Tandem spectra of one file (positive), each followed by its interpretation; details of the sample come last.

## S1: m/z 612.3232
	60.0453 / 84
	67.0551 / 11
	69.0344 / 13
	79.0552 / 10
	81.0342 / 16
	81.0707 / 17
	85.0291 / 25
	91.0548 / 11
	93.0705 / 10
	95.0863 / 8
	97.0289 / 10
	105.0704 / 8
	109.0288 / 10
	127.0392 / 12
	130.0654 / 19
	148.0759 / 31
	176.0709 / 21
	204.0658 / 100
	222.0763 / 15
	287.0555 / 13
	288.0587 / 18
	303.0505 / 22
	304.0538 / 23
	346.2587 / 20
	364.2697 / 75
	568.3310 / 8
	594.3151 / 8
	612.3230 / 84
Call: Tentative composition C27H50NO14+. Collision energy 27.5.
Peaks:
- 60.0453 C2H6NO+
- 67.0551 C5H7+
- 69.0344 C4H5O+
- 79.0552 C6H7+
- 81.0342 C5H5O+
- 81.0707 C6H9+
- 85.0291 C4H5O2+
- 91.0548 C7H7+
- 93.0705 C7H9+
- 95.0863 C7H11+
- 97.0289 C5H5O2+
- 105.0704 C8H9+
- 109.0288 C6H5O2+
- 127.0392 C6H7O3+
- 130.0654 C9H8N+
- 148.0759 C9H10NO+
- 176.0709 C10H10NO2+
- 204.0658 C11H10NO3+
- 222.0763 C11H12NO4+
- 287.0555 C15H11O6+
- 303.0505 C15H11O7+
- 346.2587 C18H36NO5+
- 364.2697 C18H38NO6+
- 594.3151 C27H48NO13+ loss of H2O
- 612.3230 C27H50NO14+ (precursor)

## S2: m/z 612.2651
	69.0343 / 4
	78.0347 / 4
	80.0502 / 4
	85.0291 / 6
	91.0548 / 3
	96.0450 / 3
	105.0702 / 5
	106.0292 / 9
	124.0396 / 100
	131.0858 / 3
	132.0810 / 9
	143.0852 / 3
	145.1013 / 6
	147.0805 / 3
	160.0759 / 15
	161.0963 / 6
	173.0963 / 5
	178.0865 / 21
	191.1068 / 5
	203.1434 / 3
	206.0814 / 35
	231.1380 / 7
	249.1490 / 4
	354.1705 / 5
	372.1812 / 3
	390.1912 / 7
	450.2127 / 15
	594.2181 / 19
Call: Tentative composition C29H42NO13+. Collision energy 27.5.
Peaks:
- 85.0291 C4H5O2+
- 105.0702 C8H9+
- 106.0292 C6H4NO+
- 124.0396 C6H6NO2+
- 132.0810 C9H10N+
- 145.1013 C11H13+
- 160.0759 C10H10NO+
- 161.0963 C11H13O+
- 173.0963 C12H13O+
- 178.0865 C10H12NO2+
- 191.1068 C12H15O2+
- 206.0814 C11H12NO3+
- 231.1380 C15H19O2+
- 249.1490 C15H21O3+
- 354.1705 C21H24NO4+
- 390.1912 C21H28NO6+
- 450.2127 C23H32NO8+

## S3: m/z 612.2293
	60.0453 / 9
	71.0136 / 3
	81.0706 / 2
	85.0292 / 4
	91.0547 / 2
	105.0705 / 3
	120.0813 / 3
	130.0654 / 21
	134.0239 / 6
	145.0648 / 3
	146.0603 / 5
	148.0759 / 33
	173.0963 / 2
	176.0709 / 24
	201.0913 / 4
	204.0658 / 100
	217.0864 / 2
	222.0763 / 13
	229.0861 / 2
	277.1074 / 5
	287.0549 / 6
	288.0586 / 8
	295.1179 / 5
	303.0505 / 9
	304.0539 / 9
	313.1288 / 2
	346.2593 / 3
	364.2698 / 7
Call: Candidate ion formulas, none certain: C28H38NO14+, score 0.81. Under C28H38NO14+: assigned ions: 303.0505 C15H11O7+, 295.1179 C15H19O6+, 287.0549 C15H11O6+, 277.1074 C15H17O5+, 222.0763 C11H12NO4+, 204.0658 C11H10NO3+, 201.0913 C13H13O2+, 176.0709 C10H10NO2+, 85.0292 C4H5O2+. Collision energy 27.5.

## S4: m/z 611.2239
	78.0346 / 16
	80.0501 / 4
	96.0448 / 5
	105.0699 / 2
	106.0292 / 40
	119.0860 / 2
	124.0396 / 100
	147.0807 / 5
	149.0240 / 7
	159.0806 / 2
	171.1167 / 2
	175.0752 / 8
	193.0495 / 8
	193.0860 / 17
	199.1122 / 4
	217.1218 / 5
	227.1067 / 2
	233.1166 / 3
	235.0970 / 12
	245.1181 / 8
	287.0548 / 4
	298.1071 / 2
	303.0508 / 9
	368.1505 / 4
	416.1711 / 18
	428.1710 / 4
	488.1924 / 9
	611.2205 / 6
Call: Fragments with one fitting formula: 124.0396 C6H6NO2+, 96.0448 C5H6NO+, 78.0346 C5H4N+. Candidate ion formulas, none certain: C31H35N2O11+, score 0.14. Collision energy 27.5.

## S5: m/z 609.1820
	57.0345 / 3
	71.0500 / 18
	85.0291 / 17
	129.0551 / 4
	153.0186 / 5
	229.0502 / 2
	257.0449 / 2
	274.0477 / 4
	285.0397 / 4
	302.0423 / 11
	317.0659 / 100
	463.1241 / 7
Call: Tentatively Calendoflaside, COc1cc(-c2oc3cc(O)cc(O)c3c(=O)c2OC2OC(C)C(O)C(O)C2OC2OC(C)C(O)C(O)C2O)ccc1O or a related isomer (C28H32O15, [M+H]+). Collision energy 27.5.
Peaks:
- 71.0500 C4H7O+
- 85.0291 C4H5O2+
- 129.0551 C6H9O3+
- 153.0186 C7H5O4+
- 302.0423 C15H10O7+•
- 317.0659 C16H13O7+
- 463.1241 C22H23O11+

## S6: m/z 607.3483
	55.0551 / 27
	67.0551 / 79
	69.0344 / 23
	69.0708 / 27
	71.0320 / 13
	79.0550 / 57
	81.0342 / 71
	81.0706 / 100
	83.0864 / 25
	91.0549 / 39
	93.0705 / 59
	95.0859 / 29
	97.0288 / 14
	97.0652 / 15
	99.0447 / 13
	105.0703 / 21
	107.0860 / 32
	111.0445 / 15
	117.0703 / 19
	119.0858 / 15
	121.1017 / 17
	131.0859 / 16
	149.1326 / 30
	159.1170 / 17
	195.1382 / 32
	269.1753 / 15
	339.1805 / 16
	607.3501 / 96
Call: Tentative composition C33H51O10+. Collision energy 27.5.
Peaks:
- 55.0551 C4H7+
- 67.0551 C5H7+
- 69.0344 C4H5O+
- 69.0708 C5H9+
- 79.0550 C6H7+
- 81.0342 C5H5O+
- 81.0706 C6H9+
- 83.0864 C6H11+
- 91.0549 C7H7+
- 93.0705 C7H9+
- 95.0859 C7H11+
- 97.0288 C5H5O2+
- 97.0652 C6H9O+
- 99.0447 C5H7O2+
- 105.0703 C8H9+
- 107.0860 C8H11+
- 111.0445 C6H7O2+
- 117.0703 C9H9+
- 119.0858 C9H11+
- 121.1017 C9H13+
- 131.0859 C10H11+
- 149.1326 C11H17+
- 159.1170 C12H15+
- 195.1382 C12H19O2+
- 269.1753 C15H25O4+
- 339.1805 C18H27O6+
- 607.3501 C33H51O10+ (precursor)

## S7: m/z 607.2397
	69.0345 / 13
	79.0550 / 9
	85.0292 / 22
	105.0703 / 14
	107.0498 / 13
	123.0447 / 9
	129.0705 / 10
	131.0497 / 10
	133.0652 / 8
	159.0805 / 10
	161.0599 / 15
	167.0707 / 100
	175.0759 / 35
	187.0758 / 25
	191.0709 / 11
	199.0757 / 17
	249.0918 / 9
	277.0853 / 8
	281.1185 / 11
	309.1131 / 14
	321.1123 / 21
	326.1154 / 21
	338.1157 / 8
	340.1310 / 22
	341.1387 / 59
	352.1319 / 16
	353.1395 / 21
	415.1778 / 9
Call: Tentatively Woorenoside II, COc1cc(C2Oc3c(OC)cc(C=CCOC4OC(CO)C(O)C(O)C4O)cc3C2COC(C)=O)cc(OC)c1OC or a related isomer (C30H38O13, [M+H]+). Collision energy 27.5.
Peaks:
- 69.0345 C4H5O+
- 79.0550 C6H7+
- 85.0292 C4H5O2+
- 105.0703 C8H9+
- 107.0498 C7H7O+
- 123.0447 C7H7O2+
- 129.0705 C10H9+
- 131.0497 C9H7O+
- 133.0652 C9H9O+
- 159.0805 C11H11O+
- 161.0599 C10H9O2+
- 167.0707 C9H11O3+
- 175.0759 C11H11O2+
- 187.0758 C12H11O2+
- 191.0709 C11H11O3+
- 199.0757 C13H11O2+
- 249.0918 C17H13O2+
- 281.1185 C18H17O3+
- 309.1131 C19H17O4+
- 321.1123 C20H17O4+
- 326.1154 C19H18O5+•
- 340.1310 C20H20O5+•
- 341.1387 C20H21O5+
- 352.1319 C21H20O5+•
- 353.1395 C21H21O5+
- 415.1778 C23H27O7+

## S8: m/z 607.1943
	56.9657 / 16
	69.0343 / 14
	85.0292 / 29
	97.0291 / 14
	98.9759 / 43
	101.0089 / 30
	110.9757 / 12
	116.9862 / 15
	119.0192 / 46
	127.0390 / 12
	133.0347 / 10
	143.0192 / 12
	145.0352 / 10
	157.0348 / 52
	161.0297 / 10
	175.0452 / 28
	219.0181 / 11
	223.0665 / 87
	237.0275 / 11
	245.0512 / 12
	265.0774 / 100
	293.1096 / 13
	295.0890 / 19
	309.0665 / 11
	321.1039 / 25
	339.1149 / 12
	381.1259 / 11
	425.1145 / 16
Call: Fragments with one fitting formula: 127.0390 C6H7O3+, 97.0291 C5H5O2+, 85.0292 C4H5O2+, 69.0343 C4H5O+. Collision energy 27.5.

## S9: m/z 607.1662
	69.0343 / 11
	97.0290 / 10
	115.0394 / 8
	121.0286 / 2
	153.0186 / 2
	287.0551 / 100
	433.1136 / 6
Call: Tentatively CC(=O)OC1C(CO)OC(Oc2c(-c3ccc(O)cc3)oc3cc(OC4OC(C)C(O)C(O)C4O)cc(O)c3c2=O)C1O or a related isomer (C28H30O15, [M+H]+). Collision energy 27.5.
Peaks:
- 69.0343 C4H5O+
- 97.0290 C5H5O2+
- 115.0394 C5H7O3+
- 287.0551 C15H11O6+
- 433.1136 C21H21O10+

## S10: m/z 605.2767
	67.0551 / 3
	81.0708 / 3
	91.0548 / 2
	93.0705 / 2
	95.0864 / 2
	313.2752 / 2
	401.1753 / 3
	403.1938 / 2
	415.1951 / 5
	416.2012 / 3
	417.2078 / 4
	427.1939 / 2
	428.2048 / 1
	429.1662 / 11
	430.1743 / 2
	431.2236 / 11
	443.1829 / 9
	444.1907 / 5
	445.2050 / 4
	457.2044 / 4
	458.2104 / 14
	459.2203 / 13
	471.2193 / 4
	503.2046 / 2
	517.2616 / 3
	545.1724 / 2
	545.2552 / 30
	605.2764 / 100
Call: Tentative composition C24H41N6O12+. This spectrum alone may not be enough to confirm it. Collision energy 27.5.
Peaks:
- 67.0551 C5H7+
- 81.0708 C6H9+
- 91.0548 C7H7+
- 93.0705 C7H9+
- 95.0864 C7H11+
- 313.2752 C19H37O3+
- 428.2048 C19H30N3O8+
- 429.1662 C22H25N2O7+
- 458.2104 C15H32N5O11+
- 471.2193 C18H35N2O12+
- 517.2616 C21H37N6O9+ loss of C3H4O3
- 605.2764 C24H41N6O12+ (precursor)

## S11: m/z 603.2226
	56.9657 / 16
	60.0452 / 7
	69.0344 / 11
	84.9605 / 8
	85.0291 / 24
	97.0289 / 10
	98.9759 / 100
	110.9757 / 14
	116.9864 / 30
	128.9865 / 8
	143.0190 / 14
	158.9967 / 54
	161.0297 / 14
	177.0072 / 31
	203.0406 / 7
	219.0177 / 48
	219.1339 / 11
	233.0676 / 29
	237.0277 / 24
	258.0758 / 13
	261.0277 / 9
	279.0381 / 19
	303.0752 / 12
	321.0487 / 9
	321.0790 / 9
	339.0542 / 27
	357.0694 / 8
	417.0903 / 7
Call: Fragments with one fitting formula: 97.0289 C5H5O2+, 85.0291 C4H5O2+. Collision energy 27.5.

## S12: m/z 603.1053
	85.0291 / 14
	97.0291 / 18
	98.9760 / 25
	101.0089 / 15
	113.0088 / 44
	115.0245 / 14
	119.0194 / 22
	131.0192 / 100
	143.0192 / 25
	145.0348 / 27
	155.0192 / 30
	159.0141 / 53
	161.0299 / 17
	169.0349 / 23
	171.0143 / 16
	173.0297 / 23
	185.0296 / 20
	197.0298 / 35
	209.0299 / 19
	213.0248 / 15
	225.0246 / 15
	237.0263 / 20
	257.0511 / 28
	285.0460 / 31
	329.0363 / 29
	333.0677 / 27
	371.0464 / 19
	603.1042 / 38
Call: Fragments with one fitting formula: 97.0291 C5H5O2+, 85.0291 C4H5O2+. Collision energy 27.5.

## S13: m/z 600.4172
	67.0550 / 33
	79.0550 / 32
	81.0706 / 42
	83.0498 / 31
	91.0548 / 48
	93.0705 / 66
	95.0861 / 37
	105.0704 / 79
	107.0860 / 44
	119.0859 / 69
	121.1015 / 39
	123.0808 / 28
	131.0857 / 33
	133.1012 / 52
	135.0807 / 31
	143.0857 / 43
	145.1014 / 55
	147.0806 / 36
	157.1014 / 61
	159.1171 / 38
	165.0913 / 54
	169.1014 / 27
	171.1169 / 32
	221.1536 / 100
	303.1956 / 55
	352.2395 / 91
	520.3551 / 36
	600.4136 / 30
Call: Fragments with one fitting formula: 171.1169 C13H15+, 169.1014 C13H13+, 159.1171 C12H15+, 157.1014 C12H13+, 145.1014 C11H13+, 143.0857 C11H11+, 135.0807 C9H11O+, 133.1012 C10H13+, 131.0857 C10H11+, 123.0808 C8H11O+, 121.1015 C9H13+, 119.0859 C9H11+, 107.0860 C8H11+, 105.0704 C8H9+, 95.0861 C7H11+, 93.0705 C7H9+, 91.0548 C7H7+, 83.0498 C5H7O+, 81.0706 C6H9+, 79.0550 C6H7+, 67.0550 C5H7+. Often a marker: 91.0548 (benzyl or tropylium); isomers are possible. Candidate ion formulas, none certain: C36H59NO4P+, score 0.15. Collision energy 27.5.

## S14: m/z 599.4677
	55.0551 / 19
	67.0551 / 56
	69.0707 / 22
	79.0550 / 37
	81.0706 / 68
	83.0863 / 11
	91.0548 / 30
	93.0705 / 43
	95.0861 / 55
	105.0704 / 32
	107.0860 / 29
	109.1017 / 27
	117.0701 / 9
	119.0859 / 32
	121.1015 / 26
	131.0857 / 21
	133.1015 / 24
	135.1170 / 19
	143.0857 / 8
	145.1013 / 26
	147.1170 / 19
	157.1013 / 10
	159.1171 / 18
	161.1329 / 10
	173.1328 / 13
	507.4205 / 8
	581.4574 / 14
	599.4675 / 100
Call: Tentative composition C38H63O5+. Collision energy 27.5.
Peaks:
- 55.0551 C4H7+
- 67.0551 C5H7+
- 69.0707 C5H9+
- 79.0550 C6H7+
- 81.0706 C6H9+
- 83.0863 C6H11+
- 91.0548 C7H7+
- 93.0705 C7H9+
- 95.0861 C7H11+
- 105.0704 C8H9+
- 107.0860 C8H11+
- 109.1017 C8H13+
- 117.0701 C9H9+
- 119.0859 C9H11+
- 121.1015 C9H13+
- 131.0857 C10H11+
- 133.1015 C10H13+
- 135.1170 C10H15+
- 143.0857 C11H11+
- 145.1013 C11H13+
- 147.1170 C11H15+
- 157.1013 C12H13+
- 159.1171 C12H15+
- 161.1329 C12H17+
- 173.1328 C13H17+
- 507.4205 C35H55O2+ loss of C3H8O3
- 581.4574 C38H61O4+ loss of H2O
- 599.4675 C38H63O5+ (precursor)

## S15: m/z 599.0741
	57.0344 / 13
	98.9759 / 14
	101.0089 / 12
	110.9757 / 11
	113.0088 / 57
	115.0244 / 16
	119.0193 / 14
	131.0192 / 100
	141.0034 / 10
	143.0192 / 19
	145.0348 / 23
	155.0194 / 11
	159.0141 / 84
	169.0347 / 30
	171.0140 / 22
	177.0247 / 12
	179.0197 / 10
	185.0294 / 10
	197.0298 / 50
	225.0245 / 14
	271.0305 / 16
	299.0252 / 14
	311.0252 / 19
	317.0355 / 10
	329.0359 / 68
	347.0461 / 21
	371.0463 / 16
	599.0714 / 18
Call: Unassigned. Collision energy 27.5.

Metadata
Species named by the depositors: Euonymus alatus
Instrument: Q Exactive
Data set: Reference metabolome of Euonymus alatus, several tissues, redundant spectra removed
